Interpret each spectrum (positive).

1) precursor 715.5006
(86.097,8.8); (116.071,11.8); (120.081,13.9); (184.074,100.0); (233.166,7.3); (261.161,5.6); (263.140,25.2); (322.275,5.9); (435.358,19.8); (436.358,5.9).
Best ion formula, uncertain: C38H72N2O8P+. RT 494 s.
Assigned peaks: m/z 86.097 C5H12N+; m/z 116.071 C5H10NO2+; m/z 120.081 C8H10N+; m/z 184.074 C5H15NO4P+; m/z 261.161 C13H26O3P+; m/z 263.140 C12H24O4P+; m/z 322.275 C20H36NO2+; m/z 435.358 C26H47N2O3+

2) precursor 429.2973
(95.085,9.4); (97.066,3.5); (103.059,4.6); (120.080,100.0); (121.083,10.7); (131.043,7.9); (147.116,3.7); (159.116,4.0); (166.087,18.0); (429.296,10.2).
Small ions: 166.087 C9H12NO2+, 120.080 C8H10N+, 95.085 C7H11+. Often a marker: 120.080 (phenylalanine immonium); isomers are possible. RT 497 s.

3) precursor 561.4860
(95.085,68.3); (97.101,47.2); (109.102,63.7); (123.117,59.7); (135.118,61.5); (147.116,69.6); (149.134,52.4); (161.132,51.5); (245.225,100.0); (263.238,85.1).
Ion formula C36H65O4+; adduct and structure open. Class: Fatty Acyls. RT 497 s.
Assigned peaks: m/z 95.085 C7H11+; m/z 97.101 C7H13+; m/z 109.102 C8H13+; m/z 123.117 C9H15+; m/z 161.132 C12H17+; m/z 263.238 C18H31O+

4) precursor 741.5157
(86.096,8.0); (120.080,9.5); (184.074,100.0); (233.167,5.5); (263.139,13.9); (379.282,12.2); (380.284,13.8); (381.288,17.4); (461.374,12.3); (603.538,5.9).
Best ion formula, uncertain: C40H74N2O8P+. A better scan would help confirm this. RT 502 s.
Assigned peaks: m/z 86.096 C5H12N+; m/z 120.080 C8H10N+; m/z 184.074 C5H15NO4P+; m/z 263.139 C14H19N2O3+; m/z 381.288 C18H42N2O4P+

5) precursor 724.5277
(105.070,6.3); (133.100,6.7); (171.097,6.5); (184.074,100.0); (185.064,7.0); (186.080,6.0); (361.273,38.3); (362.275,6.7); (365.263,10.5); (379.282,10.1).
Likely formula C41H74NO7P ([M+H]+, ion C41H75NO7P+). RT 503 s.
Assigned peaks: m/z 105.070 C8H9+; m/z 184.074 C5H15NO4P+; m/z 361.273 C23H37O3+

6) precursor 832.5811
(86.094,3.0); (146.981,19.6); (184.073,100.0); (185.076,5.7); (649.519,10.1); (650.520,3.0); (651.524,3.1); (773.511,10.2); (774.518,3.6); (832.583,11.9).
Best ion formula, uncertain: C46H84NNaO8P+. Class: Glycerophospholipids. RT 519 s.
Assigned peaks: m/z 146.981 C2H5NaO4P+; m/z 773.511 C43H75NaO8P+; m/z 832.583 C46H84NNaO8P+ precursor

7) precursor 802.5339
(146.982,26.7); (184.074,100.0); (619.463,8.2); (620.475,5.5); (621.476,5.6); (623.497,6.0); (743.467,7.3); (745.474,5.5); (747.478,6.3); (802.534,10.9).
Ion formula C44H78NNaO8P+; adduct and structure open. A better scan would help confirm this. RT 519 s.
Assigned peaks: m/z 146.982 C2H5NaO4P+; m/z 802.534 C44H78NNaO8P+ precursor

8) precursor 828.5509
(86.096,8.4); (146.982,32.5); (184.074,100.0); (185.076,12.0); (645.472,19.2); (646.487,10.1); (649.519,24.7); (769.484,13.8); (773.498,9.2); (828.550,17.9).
Best ion formula, uncertain: C46H80NNaO8P+. Class: Glycerophospholipids. A better scan would help confirm this. RT 522 s.
Assigned peaks: m/z 86.096 C5H12N+; m/z 146.982 C2H5NaO4P+; m/z 828.550 C46H80NNaO8P+ precursor

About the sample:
Sample origin: Mus musculus
Mass spectrometer: maXis
Preparation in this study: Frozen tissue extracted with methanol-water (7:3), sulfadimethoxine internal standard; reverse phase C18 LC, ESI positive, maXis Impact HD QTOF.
Material: colon
Background: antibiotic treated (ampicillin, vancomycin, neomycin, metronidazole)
Extract: methanol-water (7:3)
Health: healthy
Treatment: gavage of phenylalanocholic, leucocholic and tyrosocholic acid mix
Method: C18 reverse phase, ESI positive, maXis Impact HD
Dataset: Antibiotic Mice All Tissue
